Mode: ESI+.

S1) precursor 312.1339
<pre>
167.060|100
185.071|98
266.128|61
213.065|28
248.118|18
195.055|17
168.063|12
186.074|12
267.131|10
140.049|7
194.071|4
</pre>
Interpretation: [M+H]+ of C17H17N3O3; best candidate, uncertain: CC(C)C(NC(=O)c1cc2c(cn1)[nH]c1ccccc12)C(=O)O. Confidence 0.58. Retention time: 5.6 min.
Peak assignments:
  266.128 C16H16N3O+ loss of CH2O2
  248.118 C16H14N3+ loss of CH2O2 + H2O
  213.065 C12H9N2O2+ loss of C5H9NO
  195.055 C12H7N2O+
  194.071 C12H8N3+
  185.071 C11H9N2O+
  167.060 C11H7N2+
  140.049 C10H6N+
Chance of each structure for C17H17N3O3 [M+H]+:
  CC(C)C(NC(=O)c1cc2c(cn1)[nH]c1ccccc12)C(=O)O (0.58)
  CC(C)C(NC(=O)c1nccc2c1[nH]c1ccccc12)C(=O)O (in silico) (0.05)
  not listed (0.37)

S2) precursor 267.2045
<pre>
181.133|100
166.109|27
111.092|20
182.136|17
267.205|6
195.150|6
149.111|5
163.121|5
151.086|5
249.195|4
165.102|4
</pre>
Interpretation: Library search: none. Candidate ion formulas, none certain: C15H27N2O2+ (score 0.67, explains 71%). Top candidate: [M+H]+ of C15H26N2O2. Assuming C15H27N2O2+: assigned ions: 249.195 C15H25N2O+, 195.150 C11H19N2O+, 181.133 C10H17N2O+, 165.102 C9H13N2O+, 151.086 C8H11N2O+, 111.092 C6H11N2+. Retention time: 5.7 min.

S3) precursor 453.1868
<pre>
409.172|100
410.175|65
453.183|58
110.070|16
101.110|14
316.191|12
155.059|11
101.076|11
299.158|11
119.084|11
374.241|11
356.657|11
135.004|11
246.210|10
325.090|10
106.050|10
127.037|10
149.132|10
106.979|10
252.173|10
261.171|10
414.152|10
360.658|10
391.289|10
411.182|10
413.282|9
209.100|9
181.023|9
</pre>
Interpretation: Best ion formula, uncertain: C24H30NaO7+. This ion alone may not settle the call. Some main peaks are unassigned, so the spectrum may be mixed. Retention time: 5.8 min.

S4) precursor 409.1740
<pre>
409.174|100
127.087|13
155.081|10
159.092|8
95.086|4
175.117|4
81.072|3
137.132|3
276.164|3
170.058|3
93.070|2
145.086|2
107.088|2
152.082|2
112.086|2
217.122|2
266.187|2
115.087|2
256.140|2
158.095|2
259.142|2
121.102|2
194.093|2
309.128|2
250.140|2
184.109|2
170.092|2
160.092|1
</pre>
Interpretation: Best ion formula, uncertain: C21H26N2NaO5+. This ion alone may not settle the call. Confidence 0.79. Retention time: 5.8 min.
Peak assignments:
  409.174 precursor
  250.140 C12H21NNaO3+
  194.093 C12H13NNa+
  184.109 C11H15NNa+
  170.058 C9H9NNaO+
  159.092 C10H11N2+
  145.086 C7H13O3+
  127.087 C6H11N2O+
  121.102 C9H13+
  115.087 C5H11N2O+
  95.086 C7H11+
  93.070 C7H9+

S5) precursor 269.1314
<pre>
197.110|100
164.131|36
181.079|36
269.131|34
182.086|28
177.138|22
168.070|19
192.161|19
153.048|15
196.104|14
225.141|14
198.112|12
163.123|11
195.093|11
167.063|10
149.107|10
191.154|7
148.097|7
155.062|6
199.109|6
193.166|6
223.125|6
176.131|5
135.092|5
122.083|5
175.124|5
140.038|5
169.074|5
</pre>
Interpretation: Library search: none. Candidate ion formulas, none certain: C13H21N2O2S+ (score 0.63, explains 87%). Top candidate: [M+H]+ of C13H20N2O2S. Assuming C13H21N2O2S+: peaks explained: 225.141 C12H21N2S+, 223.125 C12H19N2S+, 197.110 C10H17N2S+, 195.093 C10H15N2S+, 191.154 C12H19N2+, 181.079 C9H13N2S+, 177.138 C11H17N2+, 175.124 C11H15N2+, 167.063 C8H11N2S+, 163.123 C10H15N2+, 155.062 C10H7N2+, 153.048 C7H9N2S+, 149.107 C9H13N2+, 135.092 C8H11N2+. Mass differences fit CO2 to 225.141. Retention time: 5.8 min.

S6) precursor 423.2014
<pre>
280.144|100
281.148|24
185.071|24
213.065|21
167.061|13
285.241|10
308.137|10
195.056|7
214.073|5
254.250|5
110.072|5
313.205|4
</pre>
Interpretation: [M+H]+ of C23H26N4O4; a weak lead is CC(C)CC(NC(=O)c1cc2c(cn1)[nH]c1ccccc12)C(=O)N1CCCC1C(=O)O or something close to it. Class: Carboxylic acids and derivatives. Confidence 0.63. Retention time: 5.8 min.
Peak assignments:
  308.137 C18H18N3O2+
  280.144 C17H18N3O+
  213.065 C12H9N2O2+
  195.056 C12H7N2O+
  185.071 C11H9N2O+
  167.061 C11H7N2+
  110.072 C5H8N3+
Chance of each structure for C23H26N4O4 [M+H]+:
  CC(C)CC(NC(=O)c1cc2c(cn1)[nH]c1ccccc12)C(=O)N1CCCC1C(=O)O (0.63)
  CCC(C)C(NC(=O)c1cc2c(cn1)[nH]c1ccccc12)C(=O)N1CCCC1C(=O)O (0.06)
  not listed (0.31)

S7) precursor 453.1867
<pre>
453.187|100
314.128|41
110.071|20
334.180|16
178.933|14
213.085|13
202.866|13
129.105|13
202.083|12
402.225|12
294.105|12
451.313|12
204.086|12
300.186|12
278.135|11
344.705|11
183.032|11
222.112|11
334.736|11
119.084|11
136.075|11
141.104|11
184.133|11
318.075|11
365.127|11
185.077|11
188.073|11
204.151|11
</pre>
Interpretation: Best ion formula, uncertain: C24H30NaO7+. This ion alone may not settle the call. Some main peaks are unassigned, so the spectrum may be mixed. Retention time: 5.8 min.

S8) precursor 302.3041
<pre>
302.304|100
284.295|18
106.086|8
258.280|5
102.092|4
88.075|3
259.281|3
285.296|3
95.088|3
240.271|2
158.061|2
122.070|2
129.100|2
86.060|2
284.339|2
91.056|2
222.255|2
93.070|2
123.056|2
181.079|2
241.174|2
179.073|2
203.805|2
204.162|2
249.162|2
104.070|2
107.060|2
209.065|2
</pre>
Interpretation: Best ion formula, uncertain: C18H40NO2+. Confidence 0.87. Retention time: 6.0 min.
Peak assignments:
  302.304 precursor
  284.295 C18H38NO+ loss of H2O
  258.280 C16H36NO+ loss of C2H4O
  240.271 C16H34N+ loss of C2H6O2
  106.086 C4H12NO2+
  104.070 C4H10NO2+
  102.092 C5H12NO+
  93.070 C7H9+
  88.075 C4H10NO+
  86.060 C4H8NO+

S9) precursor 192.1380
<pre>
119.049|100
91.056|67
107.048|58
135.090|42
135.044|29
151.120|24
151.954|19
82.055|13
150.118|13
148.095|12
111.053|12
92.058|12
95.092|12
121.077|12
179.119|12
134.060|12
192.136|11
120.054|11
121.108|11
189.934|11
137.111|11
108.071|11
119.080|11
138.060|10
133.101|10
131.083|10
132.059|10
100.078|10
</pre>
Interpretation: Likely formula C12H17NO ([M+H]+, ion C12H18NO+). Some main peaks are unassigned, so the spectrum may be mixed. Retention time: 6.0 min.

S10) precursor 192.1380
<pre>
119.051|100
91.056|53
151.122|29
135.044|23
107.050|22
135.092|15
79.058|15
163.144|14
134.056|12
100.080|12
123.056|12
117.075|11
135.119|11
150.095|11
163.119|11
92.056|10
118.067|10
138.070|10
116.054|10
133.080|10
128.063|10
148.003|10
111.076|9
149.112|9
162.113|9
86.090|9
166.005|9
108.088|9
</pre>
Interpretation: Likely formula C12H17NO ([M+H]+, ion C12H18NO+). Some main peaks are unassigned, so the spectrum may be mixed. Retention time: 6.2 min.

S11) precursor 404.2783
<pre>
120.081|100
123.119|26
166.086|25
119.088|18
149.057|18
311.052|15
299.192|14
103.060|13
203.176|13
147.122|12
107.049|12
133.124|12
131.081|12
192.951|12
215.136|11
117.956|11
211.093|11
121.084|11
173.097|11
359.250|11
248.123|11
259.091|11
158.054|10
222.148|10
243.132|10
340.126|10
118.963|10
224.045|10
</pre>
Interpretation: Ion formula C24H38NO4+; adduct and structure open. Some main peaks are unassigned, so the spectrum may be mixed. Retention time: 6.4 min.

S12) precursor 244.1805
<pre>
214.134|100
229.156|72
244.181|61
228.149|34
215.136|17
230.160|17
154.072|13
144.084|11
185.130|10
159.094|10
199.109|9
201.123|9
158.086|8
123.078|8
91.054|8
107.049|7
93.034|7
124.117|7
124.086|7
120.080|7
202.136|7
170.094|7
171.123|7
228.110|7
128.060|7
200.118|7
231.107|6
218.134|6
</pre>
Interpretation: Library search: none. Candidate ion formulas, none certain: C15H22N3+ (score 0.24, explains 61%). Retention time: 7.0 min.

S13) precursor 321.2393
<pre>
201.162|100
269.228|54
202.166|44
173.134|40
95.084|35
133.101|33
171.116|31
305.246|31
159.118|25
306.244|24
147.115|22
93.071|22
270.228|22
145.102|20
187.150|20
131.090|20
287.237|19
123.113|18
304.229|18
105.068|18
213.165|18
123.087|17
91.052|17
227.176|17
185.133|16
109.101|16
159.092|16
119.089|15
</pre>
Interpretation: Best ion formula, uncertain: C20H33O3+. This scan alone may not settle the call. Retention time: 7.6 min.

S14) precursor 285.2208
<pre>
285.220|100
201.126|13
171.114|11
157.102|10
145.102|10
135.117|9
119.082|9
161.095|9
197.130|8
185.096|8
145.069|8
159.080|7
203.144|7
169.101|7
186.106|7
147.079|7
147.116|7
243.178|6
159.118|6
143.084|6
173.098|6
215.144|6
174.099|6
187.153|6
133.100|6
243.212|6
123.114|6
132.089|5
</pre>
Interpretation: Best ion formula, uncertain: C20H29O+. Confidence 0.81. Retention time: 7.8 min.
Peak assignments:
  285.220 precursor
  243.212 C18H27+ loss of C2H2O
  215.144 C15H19O+ loss of C5H10
  203.144 C14H19O+ loss of C6H10
  201.126 C14H17O+ loss of C6H12
  185.096 C13H13O+
  173.098 C12H13O+
  169.101 C13H13+
  161.095 C11H13O+
  159.118 C12H15+
  159.080 C11H11O+
  157.102 C12H13+
  147.116 C11H15+
  145.102 C11H13+
  143.084 C11H11+
  135.117 C10H15+
  133.100 C10H13+

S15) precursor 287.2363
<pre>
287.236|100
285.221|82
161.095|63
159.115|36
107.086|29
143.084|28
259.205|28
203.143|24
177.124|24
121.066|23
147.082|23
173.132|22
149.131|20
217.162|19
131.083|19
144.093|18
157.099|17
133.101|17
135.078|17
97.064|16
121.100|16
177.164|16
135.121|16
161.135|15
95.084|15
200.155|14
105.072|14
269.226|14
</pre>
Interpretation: Ion formula C20H31O+; adduct and structure open. Confidence 1.00. Retention time: 8.0 min.
Peak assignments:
  287.236 precursor
  269.226 C20H29+ loss of H2O
  259.205 C18H27O+ loss of C2H4
  203.143 C14H19O+ loss of C6H12
  177.164 C13H21+
  173.132 C13H17+
  161.095 C11H13O+
  159.115 C12H15+
  149.131 C11H17+
  147.082 C10H11O+
  143.084 C11H11+
  133.101 C10H13+
  121.100 C9H13+
  121.066 C8H9O+
  107.086 C8H11+
  105.072 C8H9+
  97.064 C6H9O+
  95.084 C7H11+

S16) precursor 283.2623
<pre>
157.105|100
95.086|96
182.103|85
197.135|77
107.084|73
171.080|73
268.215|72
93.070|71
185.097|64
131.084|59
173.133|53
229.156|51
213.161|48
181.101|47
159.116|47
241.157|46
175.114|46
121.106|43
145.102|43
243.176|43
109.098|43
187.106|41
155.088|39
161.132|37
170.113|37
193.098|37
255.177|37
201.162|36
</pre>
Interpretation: Best ion formula, uncertain: C18H35O2+. Some main peaks are unassigned, so the spectrum may be mixed. Retention time: 8.0 min.

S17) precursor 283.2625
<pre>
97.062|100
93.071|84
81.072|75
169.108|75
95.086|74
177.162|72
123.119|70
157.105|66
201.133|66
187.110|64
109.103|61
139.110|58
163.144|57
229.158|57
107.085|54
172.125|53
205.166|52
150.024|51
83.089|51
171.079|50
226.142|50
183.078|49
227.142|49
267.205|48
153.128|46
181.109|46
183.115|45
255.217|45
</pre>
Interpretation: Best ion formula, uncertain: C18H35O2+. Some main peaks are unassigned, so the spectrum may be mixed. Retention time: 8.0 min.

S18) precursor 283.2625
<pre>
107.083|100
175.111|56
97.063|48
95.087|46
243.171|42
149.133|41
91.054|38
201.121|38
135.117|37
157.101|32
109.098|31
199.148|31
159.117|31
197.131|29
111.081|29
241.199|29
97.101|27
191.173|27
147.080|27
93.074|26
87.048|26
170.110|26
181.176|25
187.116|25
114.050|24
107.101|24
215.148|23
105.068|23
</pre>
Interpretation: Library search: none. No confident formula. Low-mass fragments fit 97.101 C7H13+, 95.087 C7H11+. Retention time: 8.1 min.

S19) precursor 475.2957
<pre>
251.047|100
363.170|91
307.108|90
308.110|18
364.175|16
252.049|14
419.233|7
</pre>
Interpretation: [M+H]+ of C28H43O4P; best candidate, uncertain: bis(2,4-ditert-butylphenyl) hydrogen phosphate, CC(C)(C)c1ccc(OP(=O)(O)Oc2ccc(C(C)(C)C)cc2C(C)(C)C)c(C(C)(C)C)c1. Class: Organic phosphoric acids and derivatives. Confidence 0.57. Retention time: 8.1 min.
Peak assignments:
  419.233 C24H36O4P+ loss of C4H8
  363.170 C20H28O4P+
  307.108 C16H20O4P+
Chance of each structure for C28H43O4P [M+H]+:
  bis(2,4-ditert-butylphenyl) hydrogen phosphate, CC(C)(C)c1ccc(OP(=O)(O)Oc2ccc(C(C)(C)C)cc2C(C)(C)C)c(C(C)(C)C)c1 (0.57)
  not listed (0.43)

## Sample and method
Source given for the study: environmental samples
Instrument: maXis
Preparation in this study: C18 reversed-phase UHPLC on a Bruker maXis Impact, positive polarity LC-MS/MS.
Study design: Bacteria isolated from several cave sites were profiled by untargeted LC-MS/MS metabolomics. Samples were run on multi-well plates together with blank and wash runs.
Material: bacterial isolate
Setting: cave
Data set: Cave Bacteria Metabolic Profiling
